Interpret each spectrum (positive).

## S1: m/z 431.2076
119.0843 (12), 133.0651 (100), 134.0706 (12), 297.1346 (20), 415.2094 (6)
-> Tentative composition C24H31O7+. A better scan would help confirm this. Retention 431 s.
Peak formulas, by exact mass: 133.0651 C9H9O+ | 297.1346 C15H21O6+

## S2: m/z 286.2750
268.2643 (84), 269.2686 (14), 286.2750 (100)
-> Ion C17H36NO2+, likely [M+H]+ of C17H35NO2; structure open. A better scan would help confirm this. Retention 432 s.
Peak formulas, by exact mass: 268.2643 C17H34NO+ (H2O lost) | 286.2750 C17H36NO2+ (precursor)

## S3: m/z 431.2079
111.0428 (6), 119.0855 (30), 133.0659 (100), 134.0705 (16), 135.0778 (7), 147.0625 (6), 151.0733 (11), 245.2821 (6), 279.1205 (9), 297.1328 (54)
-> Tentative composition C24H31O7+. A better scan would help confirm this. Retention 433 s.
Peak formulas, by exact mass: 119.0855 C9H11+ | 133.0659 C9H9O+ | 297.1328 C15H21O6+

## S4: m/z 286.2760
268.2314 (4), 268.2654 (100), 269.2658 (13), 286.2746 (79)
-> Composition C17H36NO2+; not identified further. A better scan would help confirm this. Retention 435 s.
Peak formulas, by exact mass: 268.2654 C17H34NO+ (H2O lost) | 286.2746 C17H36NO2+ (precursor)

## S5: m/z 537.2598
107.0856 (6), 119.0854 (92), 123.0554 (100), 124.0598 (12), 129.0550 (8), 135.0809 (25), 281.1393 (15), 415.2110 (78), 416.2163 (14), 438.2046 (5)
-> Fragments with one fitting formula: 135.0809 C9H11O+, 129.0550 C6H9O3+, 119.0854 C9H11+, 107.0856 C8H11+. Retention 440 s.

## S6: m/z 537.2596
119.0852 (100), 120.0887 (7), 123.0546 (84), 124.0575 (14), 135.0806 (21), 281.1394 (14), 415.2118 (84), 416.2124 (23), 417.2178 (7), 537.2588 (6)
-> Fragments with one fitting formula: 135.0806 C9H11O+, 119.0852 C9H11+. Retention 441 s.

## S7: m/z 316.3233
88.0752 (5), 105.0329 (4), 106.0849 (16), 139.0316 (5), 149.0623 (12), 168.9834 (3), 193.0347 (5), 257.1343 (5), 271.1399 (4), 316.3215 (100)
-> Fragments with one fitting formula: 88.0752 C4H10NO+. Retention 447 s.

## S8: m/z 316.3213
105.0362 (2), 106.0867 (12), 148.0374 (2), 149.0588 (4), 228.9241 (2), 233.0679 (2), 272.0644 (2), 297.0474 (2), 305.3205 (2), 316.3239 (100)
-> Fragments with one fitting formula: 106.0867 C4H12NO2+. Retention 448 s.

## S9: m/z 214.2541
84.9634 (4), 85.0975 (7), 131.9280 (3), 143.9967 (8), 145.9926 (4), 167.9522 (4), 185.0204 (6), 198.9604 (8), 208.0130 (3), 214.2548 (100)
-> Tentative composition C14H32N+. A better scan would help confirm this. Retention 455 s.

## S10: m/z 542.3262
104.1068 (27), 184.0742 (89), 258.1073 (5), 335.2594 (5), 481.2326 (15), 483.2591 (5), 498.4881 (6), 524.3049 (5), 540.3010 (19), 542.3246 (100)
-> A weak lead: LPC 20:5, C28H48NO7P, [M+H]+. Retention 462 s.
Peak formulas, by exact mass: 104.1068 C5H14NO+ | 184.0742 C5H15NO4P+ | 335.2594 C21H35O3+ | 542.3246 C28H49NO7P+ (precursor)

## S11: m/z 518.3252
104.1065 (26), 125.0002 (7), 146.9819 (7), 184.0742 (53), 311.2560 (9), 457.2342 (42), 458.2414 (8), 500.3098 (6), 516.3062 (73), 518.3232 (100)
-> Composition C26H49NO7P+; not identified further. A better scan would help confirm this. Retention 463 s.

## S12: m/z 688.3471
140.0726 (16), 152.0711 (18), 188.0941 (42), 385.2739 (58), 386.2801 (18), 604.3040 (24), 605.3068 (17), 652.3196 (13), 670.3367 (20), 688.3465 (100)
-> Tentative composition C33H55NO12P+. Retention 467 s.

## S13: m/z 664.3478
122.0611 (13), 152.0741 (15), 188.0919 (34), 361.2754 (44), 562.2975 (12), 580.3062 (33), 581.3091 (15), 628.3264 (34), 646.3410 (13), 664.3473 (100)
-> Ion C31H55NO12P+, likely [M+H]+ of C31H54NO12P; structure open. Retention 467 s.
Peak formulas, by exact mass: 122.0611 C7H8NO+ | 188.0919 C8H14NO4+ | 361.2754 C23H37O3+ | 562.2975 C23H49NO12P+ | 580.3062 C30H47NO8P+ (CH8O4 lost) | 628.3264 C31H51NO10P+ (2 H2O lost) | 664.3473 C31H55NO12P+ (precursor)
Candidates for C31H54NO12P [M+H]+, with the chance of each: CCCCCC=CCC=CCC=CCC=CCCCC(=O)OC(CO)COP(=O)(O)OCCNCC1(O)OCC(O)C(O)C1O (in silico) (0.08) | CCCCCC=CCC=CCC=CCC=CCCCC(=O)OCC(O)COP(=O)(O)OCCNCC1(O)OCC(O)C(O)C1O (in silico) (0.06) | other (0.86)

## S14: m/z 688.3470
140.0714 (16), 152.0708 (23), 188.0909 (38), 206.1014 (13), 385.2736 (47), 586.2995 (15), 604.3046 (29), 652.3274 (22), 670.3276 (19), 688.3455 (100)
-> Tentatively CCC=CCC=CCC=CCC=CCC=CCC=CCCC(=O)OC(CO)COP(=O)(O)OCCNCC1(O)OCC(O)C(O)C1O or a related isomer (C33H54NO12P, [M+H]+). Retention 468 s.
Peak formulas, by exact mass: 140.0714 C7H10NO2+ | 152.0708 C8H10NO2+ | 586.2995 C25H49NO12P+ | 604.3046 C32H47NO8P+ (CH8O4 lost) | 652.3274 C33H51NO10P+ (2 H2O lost) | 688.3455 C33H55NO12P+ (precursor)
Candidates for C33H54NO12P [M+H]+, with the chance of each: CCC=CCC=CCC=CCC=CCC=CCC=CCCC(=O)OC(CO)COP(=O)(O)OCCNCC1(O)OCC(O)C(O)C1O (0.37) | CCC=CCC=CCC=CCC=CCC=CCC=CCCC(=O)OCC(O)COP(=O)(O)OCCNCC1(O)OCC(O)C(O)C1O (0.33) | other (0.30)

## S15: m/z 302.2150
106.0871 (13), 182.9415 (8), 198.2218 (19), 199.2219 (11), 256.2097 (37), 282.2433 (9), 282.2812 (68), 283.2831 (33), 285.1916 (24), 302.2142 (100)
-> Tentative composition C16H32NO2S+. A better scan would help confirm this. Retention 468 s.

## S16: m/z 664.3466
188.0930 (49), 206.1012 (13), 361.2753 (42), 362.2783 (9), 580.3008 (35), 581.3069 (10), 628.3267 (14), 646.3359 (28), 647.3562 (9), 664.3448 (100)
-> Ion C31H55NO12P+, likely [M+H]+ of C31H54NO12P; structure open. Retention 469 s.
Peak formulas, by exact mass: 188.0930 C8H14NO4+ | 361.2753 C23H37O3+ | 580.3008 C27H49O11P+• | 628.3267 C31H51NO10P+ (2 H2O lost) | 646.3359 C31H53NO11P+ (H2O lost) | 664.3448 C31H55NO12P+ (precursor)
Candidates for C31H54NO12P [M+H]+, with the chance of each: CCCCCC=CCC=CCC=CCC=CCCCC(=O)OC(CO)COP(=O)(O)OCCNCC1(O)OCC(O)C(O)C1O (in silico) (0.08) | CCCCCC=CCC=CCC=CCC=CCCCC(=O)OCC(O)COP(=O)(O)OCCNCC1(O)OCC(O)C(O)C1O (in silico) (0.06) | other (0.86)

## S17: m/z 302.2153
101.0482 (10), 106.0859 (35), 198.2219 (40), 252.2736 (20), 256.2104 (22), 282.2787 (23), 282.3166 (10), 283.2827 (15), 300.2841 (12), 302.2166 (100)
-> Tentative composition C16H32NO2S+. Retention 469 s.

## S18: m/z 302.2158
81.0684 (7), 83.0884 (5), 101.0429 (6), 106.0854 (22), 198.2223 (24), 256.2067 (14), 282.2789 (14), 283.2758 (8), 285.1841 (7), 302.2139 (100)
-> Tentative composition C16H32NO2S+. A better scan would help confirm this. Retention 470 s.

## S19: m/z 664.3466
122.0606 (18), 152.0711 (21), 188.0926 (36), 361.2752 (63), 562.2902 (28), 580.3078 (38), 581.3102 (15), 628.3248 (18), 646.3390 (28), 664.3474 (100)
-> Tentative composition C31H55NO12P+. Retention 470 s.
Peak formulas, by exact mass: 122.0606 C7H8NO+ | 152.0711 C8H10NO2+ | 188.0926 C8H14NO4+ | 361.2752 C23H37O3+ | 562.2902 C27H47O10P+• | 628.3248 C31H51NO10P+ (2 H2O lost) | 646.3390 C31H53NO11P+ (H2O lost) | 664.3474 C31H55NO12P+ (precursor)
Candidates for C31H54NO12P [M+H]+, with the chance of each: CCCCCC=CCC=CCC=CCC=CCCCC(=O)OC(CO)COP(=O)(O)OCCNCC1(O)OCC(O)C(O)C1O (in silico) (0.08) | CCCCCC=CCC=CCC=CCC=CCCCC(=O)OCC(O)COP(=O)(O)OCCNCC1(O)OCC(O)C(O)C1O (in silico) (0.06) | other (0.86)

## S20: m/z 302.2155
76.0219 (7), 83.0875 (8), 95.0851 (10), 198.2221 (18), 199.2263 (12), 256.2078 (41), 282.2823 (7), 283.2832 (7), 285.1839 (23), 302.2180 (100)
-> Fragments with one fitting formula: 95.0851 C7H11+. Retention 471 s.

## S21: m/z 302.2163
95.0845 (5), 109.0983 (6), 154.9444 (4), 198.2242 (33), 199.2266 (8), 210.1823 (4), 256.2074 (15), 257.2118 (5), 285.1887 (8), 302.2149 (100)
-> Tentative composition C16H32NO2S+. A better scan would help confirm this. Retention 472 s.

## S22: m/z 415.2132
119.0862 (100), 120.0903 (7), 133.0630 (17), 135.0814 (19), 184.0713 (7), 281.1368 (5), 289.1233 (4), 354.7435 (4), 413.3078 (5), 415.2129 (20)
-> Tentative composition C24H31O6+. Retention 472 s.
Peak formulas, by exact mass: 119.0862 C9H11+ | 135.0814 C9H11O+ | 415.2129 C24H31O6+ (precursor)

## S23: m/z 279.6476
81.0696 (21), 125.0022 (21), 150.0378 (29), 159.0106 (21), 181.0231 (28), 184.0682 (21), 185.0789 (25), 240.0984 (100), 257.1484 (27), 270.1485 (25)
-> Unknown. Retention 473 s.

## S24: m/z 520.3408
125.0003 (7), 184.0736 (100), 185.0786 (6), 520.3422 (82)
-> Likely the lipid LPC 18:2 (C26H50NO7P, [M+H]+). Retention 474 s.
Peak formulas, by exact mass: 125.0003 C2H6O4P+ | 184.0736 C5H15NO4P+ | 520.3422 C26H51NO7P+ (precursor)

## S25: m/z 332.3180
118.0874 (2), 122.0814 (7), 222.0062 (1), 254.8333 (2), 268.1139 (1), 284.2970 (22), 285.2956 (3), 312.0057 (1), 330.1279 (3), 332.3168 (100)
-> Tentative composition C19H42NO3+. A better scan would help confirm this. Retention 474 s.

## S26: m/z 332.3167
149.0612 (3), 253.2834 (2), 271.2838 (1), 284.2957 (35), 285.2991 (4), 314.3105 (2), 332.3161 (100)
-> Tentative composition C19H42NO3+. A better scan would help confirm this. Retention 478 s.
Peak formulas, by exact mass: 284.2957 C18H38NO+ (CH4O2 lost) | 332.3161 C19H42NO3+ (precursor)

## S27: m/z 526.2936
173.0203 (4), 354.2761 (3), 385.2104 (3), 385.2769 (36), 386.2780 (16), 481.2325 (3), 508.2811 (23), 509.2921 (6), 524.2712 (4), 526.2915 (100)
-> Composition C27H45NO7P+; not identified further. Retention 478 s.

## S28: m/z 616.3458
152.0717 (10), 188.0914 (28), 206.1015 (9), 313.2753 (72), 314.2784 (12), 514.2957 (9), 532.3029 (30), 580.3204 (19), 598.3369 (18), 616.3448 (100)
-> Ion C27H55NO12P+, likely [M+H]+ of C27H54NO12P; structure open. Likely class: Glycerophospholipids. Retention 479 s.
Peak formulas, by exact mass: 152.0717 C8H10NO2+ | 188.0914 C8H14NO4+ | 313.2753 C19H37O3+ | 514.2957 C26H45NO7P+ | 532.3029 C26H47NO8P+ (CH8O4 lost) | 598.3369 C27H53NO11P+ (H2O lost) | 616.3448 C27H55NO12P+ (precursor)
Candidates for C27H54NO12P [M+H]+, with the chance of each: CCCCCCCCCCCCCCCC(=O)OCC(O)COP(=O)(O)OCCNCC1(O)OCC(O)C(O)C1O (0.41) | CCCCCCCCCCCCCCCC(=O)OC(CO)COP(=O)(O)OCCNCC1(O)OCC(O)C(O)C1O (0.13) | other (0.46)

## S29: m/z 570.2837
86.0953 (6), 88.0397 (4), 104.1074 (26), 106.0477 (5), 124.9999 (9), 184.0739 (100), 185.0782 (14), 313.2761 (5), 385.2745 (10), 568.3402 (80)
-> Ion C28H45NO9P+, likely [M+H]+ of C28H44NO9P; structure open. Likely class: Glycerophospholipids. Retention 479 s.
Peak formulas, by exact mass: 88.0397 C3H6NO2+ | 104.1074 C5H14NO+ | 124.9999 C2H6O4P+ | 184.0739 C5H15NO4P+ | 385.2745 C25H37O3+

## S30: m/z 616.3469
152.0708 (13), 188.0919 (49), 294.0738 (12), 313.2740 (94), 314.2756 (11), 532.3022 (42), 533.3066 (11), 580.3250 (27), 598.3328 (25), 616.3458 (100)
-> Ion C27H55NO12P+, likely [M+H]+ of C27H54NO12P; structure open. Likely class: Glycerophospholipids. Retention 481 s.
Peak formulas, by exact mass: 152.0708 C8H10NO2+ | 188.0919 C8H14NO4+ | 294.0738 C10H17NO7P+ | 313.2740 C19H37O3+ | 580.3250 C27H51NO10P+ (2 H2O lost) | 616.3458 C27H55NO12P+ (precursor)
Candidates for C27H54NO12P [M+H]+, with the chance of each: CCCCCCCCCCCCCCCC(=O)OCC(O)COP(=O)(O)OCCNCC1(O)OCC(O)C(O)C1O (0.33) | CCCCCCCCCCCCCCCC(=O)OC(CO)COP(=O)(O)OCCNCC1(O)OCC(O)C(O)C1O (0.12) | other (0.55)

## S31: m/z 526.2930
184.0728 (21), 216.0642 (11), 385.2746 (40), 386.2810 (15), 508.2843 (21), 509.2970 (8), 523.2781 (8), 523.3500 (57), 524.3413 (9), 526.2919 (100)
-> Tentative composition C27H45NO7P+. Retention 481 s.

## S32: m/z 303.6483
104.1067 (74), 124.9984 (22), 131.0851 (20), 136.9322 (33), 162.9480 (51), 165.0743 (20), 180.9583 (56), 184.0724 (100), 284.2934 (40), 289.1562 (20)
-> No confident match or formula. Retention 482 s.

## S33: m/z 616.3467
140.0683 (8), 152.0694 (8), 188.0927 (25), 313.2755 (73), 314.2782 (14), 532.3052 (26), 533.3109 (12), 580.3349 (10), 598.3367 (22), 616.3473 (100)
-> Ion C27H55NO12P+, likely [M+H]+ of C27H54NO12P; structure open. Likely class: Glycerophospholipids. Retention 482 s.
Peak formulas, by exact mass: 188.0927 C8H14NO4+ | 313.2755 C19H37O3+ | 532.3052 C26H47NO8P+ (CH8O4 lost) | 598.3367 C27H53NO11P+ (H2O lost) | 616.3473 C27H55NO12P+ (precursor)
Candidates for C27H54NO12P [M+H]+, with the chance of each: CCCCCCCCCCCCCCCC(=O)OCC(O)COP(=O)(O)OCCNCC1(O)OCC(O)C(O)C1O (0.32) | CCCCCCCCCCCCCCCC(=O)OC(CO)COP(=O)(O)OCCNCC1(O)OCC(O)C(O)C1O (0.12) | other (0.56)

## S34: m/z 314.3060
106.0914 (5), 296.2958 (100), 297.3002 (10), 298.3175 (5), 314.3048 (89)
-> Ion C19H40NO2+, likely [M+H]+ of C19H39NO2; structure open. A better scan would help confirm this. Retention 483 s.
Peak formulas, by exact mass: 296.2958 C19H38NO+ (H2O lost) | 314.3048 C19H40NO2+ (precursor)

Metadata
Organism or sample type: Mus musculus
MS platform: Bruker impact HD (Q-TOF)
Material: fetal liver
Time: embryonic day 17.5
Data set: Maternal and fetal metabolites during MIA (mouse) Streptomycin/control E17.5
Keywords: microbiome, fetomaternal, pregnancy, antibiotics
